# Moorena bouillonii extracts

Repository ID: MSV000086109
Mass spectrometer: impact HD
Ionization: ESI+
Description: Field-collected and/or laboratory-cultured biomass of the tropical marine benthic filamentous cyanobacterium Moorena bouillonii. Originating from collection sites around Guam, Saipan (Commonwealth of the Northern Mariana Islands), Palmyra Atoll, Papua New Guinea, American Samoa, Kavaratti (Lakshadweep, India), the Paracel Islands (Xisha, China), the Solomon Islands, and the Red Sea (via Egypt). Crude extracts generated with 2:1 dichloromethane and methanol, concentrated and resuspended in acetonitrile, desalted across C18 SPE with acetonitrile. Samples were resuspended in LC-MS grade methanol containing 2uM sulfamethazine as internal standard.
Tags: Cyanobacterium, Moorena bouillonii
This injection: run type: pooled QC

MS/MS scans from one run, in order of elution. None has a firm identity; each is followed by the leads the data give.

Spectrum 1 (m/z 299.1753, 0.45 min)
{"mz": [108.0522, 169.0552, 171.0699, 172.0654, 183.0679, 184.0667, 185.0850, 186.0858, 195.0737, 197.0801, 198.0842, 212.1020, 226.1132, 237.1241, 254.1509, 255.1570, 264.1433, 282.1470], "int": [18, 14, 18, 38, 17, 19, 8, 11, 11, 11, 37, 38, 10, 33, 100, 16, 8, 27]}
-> Precursor loses NH3 to 282.1470.

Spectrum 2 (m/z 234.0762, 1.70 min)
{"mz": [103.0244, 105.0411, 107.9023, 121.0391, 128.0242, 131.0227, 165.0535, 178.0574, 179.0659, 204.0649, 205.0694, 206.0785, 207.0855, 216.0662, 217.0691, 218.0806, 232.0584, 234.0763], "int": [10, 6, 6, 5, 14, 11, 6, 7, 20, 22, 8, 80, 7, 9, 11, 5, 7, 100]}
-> Precursor loses H2O to 216.0662, CH2O to 204.0649.

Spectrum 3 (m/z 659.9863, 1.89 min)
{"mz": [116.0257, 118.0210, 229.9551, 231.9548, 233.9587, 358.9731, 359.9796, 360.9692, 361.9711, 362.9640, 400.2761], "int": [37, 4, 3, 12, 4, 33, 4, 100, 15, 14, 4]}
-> Reads as inorganic or metal-containing ion.

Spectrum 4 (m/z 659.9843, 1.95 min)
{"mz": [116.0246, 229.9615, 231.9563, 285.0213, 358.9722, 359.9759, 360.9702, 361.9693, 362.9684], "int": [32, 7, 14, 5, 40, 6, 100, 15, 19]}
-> Reads as inorganic or metal-containing ion.

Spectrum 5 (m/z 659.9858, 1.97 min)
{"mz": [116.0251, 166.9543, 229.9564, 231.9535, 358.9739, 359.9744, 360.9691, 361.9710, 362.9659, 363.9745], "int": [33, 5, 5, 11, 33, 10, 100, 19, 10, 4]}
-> Reads as inorganic or metal-containing ion.

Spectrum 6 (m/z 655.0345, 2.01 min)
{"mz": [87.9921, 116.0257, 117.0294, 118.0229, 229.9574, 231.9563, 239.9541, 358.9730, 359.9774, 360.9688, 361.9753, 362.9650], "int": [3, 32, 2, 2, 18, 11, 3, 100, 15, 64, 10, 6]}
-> Reads as inorganic or metal-containing ion.

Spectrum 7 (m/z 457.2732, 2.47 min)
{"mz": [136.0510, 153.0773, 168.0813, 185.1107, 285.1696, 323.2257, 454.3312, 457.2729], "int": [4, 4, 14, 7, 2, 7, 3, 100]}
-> Small ions: 168.0813 C12H10N+, 153.0773 C6H9N4O+.

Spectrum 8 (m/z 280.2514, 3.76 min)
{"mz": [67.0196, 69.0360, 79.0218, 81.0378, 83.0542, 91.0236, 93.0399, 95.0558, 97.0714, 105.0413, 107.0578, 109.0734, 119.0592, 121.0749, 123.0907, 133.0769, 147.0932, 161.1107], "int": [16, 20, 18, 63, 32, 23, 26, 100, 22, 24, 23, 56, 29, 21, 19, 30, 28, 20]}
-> Unassigned.
